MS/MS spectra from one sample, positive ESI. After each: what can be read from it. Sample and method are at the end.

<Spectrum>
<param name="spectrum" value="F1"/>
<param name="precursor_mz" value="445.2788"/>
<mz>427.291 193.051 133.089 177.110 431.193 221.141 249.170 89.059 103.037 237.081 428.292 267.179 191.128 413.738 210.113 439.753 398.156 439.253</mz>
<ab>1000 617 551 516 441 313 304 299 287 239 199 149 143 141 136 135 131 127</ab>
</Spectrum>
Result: Small ions: 89.059 C4H9O2+. Retention time: 3.3 min.

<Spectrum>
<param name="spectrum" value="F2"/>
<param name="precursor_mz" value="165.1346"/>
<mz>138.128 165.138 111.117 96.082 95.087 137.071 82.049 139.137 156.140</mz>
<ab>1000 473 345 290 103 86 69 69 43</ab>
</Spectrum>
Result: Small ions: 111.117 C8H15+. Retention time: 4.3 min.

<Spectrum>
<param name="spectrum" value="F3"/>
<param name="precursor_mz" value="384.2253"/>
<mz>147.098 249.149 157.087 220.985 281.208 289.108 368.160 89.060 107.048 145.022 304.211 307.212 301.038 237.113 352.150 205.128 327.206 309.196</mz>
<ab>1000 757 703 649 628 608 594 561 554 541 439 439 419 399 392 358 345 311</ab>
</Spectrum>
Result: Precursor loses C2H5NO2 to 309.196. Small ions: 89.060 C4H9O2+. Retention time: 3.3 min.

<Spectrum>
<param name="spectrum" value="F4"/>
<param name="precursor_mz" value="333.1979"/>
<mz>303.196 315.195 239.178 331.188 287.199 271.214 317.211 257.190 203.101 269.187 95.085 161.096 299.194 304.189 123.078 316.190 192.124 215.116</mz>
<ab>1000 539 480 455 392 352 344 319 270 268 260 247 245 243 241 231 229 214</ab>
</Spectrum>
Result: Best ion formula, uncertain: C20H27O4+. The selected precursor is its M+2 isotope peak. Retention time: 4.4 min.

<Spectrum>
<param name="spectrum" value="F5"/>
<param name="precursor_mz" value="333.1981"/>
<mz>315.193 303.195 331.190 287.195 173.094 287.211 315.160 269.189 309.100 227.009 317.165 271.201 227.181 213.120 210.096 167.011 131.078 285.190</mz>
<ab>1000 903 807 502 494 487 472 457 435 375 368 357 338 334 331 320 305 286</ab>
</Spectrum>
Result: Best ion formula, uncertain: C20H27O4+. The selected precursor is its M+2 isotope peak. Retention time: 4.4 min.

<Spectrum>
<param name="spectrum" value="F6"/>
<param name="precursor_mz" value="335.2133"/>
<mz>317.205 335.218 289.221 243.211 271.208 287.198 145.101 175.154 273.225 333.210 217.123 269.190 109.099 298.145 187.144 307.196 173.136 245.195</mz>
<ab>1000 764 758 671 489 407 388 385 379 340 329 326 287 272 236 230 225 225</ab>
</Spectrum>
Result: Precursor loses H2O to 317.205. Retention time: 4.5 min.

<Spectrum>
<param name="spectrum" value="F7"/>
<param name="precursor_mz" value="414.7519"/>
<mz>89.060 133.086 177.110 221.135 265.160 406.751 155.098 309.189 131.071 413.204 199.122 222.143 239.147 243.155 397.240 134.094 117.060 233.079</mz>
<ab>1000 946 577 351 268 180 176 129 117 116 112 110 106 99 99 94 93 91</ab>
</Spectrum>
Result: Small ions: 89.060 C4H9O2+. Retention time: 3.2 min.

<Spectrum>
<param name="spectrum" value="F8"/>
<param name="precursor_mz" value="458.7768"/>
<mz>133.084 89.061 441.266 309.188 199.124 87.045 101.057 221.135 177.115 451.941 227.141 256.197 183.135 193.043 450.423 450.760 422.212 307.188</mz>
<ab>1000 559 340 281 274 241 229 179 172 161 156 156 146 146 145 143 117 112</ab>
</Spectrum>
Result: Small ions: 89.061 C4H9O2+, 87.045 C4H7O2+. Retention time: 3.4 min.

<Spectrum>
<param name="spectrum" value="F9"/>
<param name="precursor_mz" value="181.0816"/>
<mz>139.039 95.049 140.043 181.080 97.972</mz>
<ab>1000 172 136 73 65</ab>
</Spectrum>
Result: Best ion formula, uncertain: C8H14NaO3+. This scan alone may not settle the call. Much of the strong signal is not assigned to this ion. Retention time: 4.2 min.

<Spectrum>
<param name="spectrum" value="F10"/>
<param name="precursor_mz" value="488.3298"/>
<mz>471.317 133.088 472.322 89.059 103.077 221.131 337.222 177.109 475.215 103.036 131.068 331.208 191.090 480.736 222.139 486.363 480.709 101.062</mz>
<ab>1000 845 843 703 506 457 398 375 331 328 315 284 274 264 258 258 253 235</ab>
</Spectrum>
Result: Small ions: 89.059 C4H9O2+. Retention time: 3.4 min.

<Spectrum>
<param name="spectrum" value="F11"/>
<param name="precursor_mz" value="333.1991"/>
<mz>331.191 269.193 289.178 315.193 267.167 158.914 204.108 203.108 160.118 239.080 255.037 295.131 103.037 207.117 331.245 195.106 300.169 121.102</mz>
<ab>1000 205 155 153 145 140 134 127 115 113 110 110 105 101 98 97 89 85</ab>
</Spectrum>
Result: Best ion formula, uncertain: C20H27O4+. The selected precursor is its M+2 isotope peak. Retention time: 4.3 min.

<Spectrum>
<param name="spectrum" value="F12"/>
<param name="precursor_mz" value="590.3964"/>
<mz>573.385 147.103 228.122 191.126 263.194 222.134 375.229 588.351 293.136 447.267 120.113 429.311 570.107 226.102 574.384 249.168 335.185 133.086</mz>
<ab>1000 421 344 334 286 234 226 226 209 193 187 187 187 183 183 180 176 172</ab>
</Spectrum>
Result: Small ions: 120.113 C4H14N3O+. Retention time: 3.8 min.

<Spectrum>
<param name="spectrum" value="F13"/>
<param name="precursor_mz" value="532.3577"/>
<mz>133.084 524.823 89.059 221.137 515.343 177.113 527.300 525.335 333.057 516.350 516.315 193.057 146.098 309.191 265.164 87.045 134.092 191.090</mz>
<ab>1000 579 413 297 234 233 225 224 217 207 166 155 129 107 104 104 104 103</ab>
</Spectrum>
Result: Small ions: 89.059 C4H9O2+, 87.045 C4H7O2+. Retention time: 3.5 min.

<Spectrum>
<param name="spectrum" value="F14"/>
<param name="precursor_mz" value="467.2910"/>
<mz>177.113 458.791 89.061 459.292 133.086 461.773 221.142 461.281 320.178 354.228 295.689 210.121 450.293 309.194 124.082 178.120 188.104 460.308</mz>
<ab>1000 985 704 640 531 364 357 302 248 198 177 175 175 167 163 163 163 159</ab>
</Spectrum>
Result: Small ions: 89.061 C4H9O2+. Retention time: 3.4 min.

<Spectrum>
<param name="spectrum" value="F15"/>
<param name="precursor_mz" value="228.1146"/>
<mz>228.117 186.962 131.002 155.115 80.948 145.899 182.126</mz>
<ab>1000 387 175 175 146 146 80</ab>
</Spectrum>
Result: Best ion formula, uncertain: C12H19ClNO+. Retention time: 3.2 min.

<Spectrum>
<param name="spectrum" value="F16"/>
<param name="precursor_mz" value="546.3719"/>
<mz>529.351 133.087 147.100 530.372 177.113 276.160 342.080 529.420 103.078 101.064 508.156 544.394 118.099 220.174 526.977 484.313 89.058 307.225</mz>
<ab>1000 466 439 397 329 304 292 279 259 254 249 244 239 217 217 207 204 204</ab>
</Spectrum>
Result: Small ions: 118.099 C4H12N3O+, 89.058 C4H9O2+. Retention time: 3.7 min.

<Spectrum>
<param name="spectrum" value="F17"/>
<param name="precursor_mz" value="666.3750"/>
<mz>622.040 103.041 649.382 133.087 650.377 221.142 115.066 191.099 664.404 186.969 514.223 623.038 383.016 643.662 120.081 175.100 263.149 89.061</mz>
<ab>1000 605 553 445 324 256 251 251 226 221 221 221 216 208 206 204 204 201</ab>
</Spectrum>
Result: Small ions: 89.061 C4H9O2+. Retention time: 3.1 min.

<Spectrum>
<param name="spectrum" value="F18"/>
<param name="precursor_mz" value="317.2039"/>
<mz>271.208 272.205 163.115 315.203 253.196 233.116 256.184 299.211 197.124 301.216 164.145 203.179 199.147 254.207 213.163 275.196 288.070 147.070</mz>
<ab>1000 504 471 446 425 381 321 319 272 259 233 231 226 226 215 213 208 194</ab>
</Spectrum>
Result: Precursor loses C2H2O to 275.196. Small ions: 164.145 C11H18N+. Retention time: 4.6 min.

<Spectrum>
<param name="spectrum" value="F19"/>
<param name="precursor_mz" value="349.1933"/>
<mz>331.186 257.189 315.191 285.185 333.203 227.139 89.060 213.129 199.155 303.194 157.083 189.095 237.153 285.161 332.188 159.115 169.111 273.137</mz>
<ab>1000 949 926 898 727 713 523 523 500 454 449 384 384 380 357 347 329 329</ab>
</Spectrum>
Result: Small ions: 89.060 C4H9O2+. Candidate ion formulas, none certain: C19H29N2O2S+ (score 0.26, explains 77%). Retention time: 4.0 min.

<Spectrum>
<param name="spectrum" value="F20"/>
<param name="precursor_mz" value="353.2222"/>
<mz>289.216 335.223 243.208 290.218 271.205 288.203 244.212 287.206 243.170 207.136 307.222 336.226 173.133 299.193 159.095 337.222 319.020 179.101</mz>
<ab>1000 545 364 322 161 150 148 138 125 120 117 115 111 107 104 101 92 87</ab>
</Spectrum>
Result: Precursor loses 3 H2O to 299.193. Retention time: 4.5 min.

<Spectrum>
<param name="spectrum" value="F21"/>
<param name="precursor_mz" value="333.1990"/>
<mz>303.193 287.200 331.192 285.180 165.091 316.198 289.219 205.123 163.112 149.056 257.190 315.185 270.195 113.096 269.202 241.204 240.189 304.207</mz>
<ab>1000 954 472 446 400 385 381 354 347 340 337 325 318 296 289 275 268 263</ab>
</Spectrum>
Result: Best ion formula, uncertain: C20H27O4+. The selected precursor is its M+2 isotope peak. Retention time: 4.4 min.

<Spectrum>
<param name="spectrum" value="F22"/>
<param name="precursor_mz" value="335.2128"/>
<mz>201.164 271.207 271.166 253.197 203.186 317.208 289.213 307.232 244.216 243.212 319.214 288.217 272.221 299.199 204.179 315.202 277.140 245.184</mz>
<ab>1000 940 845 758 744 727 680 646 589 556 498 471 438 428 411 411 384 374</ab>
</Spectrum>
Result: Best ion formula, uncertain: C20H29O4+. The selected precursor is its M+2 isotope peak. Retention time: 4.5 min.

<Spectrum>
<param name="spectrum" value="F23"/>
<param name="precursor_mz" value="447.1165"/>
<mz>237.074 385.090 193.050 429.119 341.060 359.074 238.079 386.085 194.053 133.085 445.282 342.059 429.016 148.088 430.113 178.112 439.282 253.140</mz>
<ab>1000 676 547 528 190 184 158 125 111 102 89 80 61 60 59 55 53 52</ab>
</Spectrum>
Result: Candidate ion formulas, none certain: C17H24N2O10P+ (score 0.11, explains 78%). Retention time: 4.2 min.

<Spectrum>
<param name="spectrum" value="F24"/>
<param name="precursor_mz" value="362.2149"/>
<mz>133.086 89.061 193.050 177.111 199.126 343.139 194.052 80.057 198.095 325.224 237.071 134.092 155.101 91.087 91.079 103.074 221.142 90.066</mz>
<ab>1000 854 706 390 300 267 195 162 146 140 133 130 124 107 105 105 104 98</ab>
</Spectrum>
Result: Small ions: 91.087 C3H11N2O+, 89.061 C4H9O2+. Retention time: 3.1 min.

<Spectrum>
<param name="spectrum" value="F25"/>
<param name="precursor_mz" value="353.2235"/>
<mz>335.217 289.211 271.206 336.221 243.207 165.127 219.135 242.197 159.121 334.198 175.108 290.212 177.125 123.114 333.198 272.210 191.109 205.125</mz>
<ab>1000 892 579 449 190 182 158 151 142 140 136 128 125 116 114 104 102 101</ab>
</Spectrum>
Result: Best ion formula, uncertain: C22H29N2O2+. Retention time: 4.6 min.

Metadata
Species: Homo sapiens
MS platform: maXis
Preparation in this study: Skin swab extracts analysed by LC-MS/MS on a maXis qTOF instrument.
This injection: material: skin swab extract
Project: skin swabs
Keywords: skin swabs, lesions
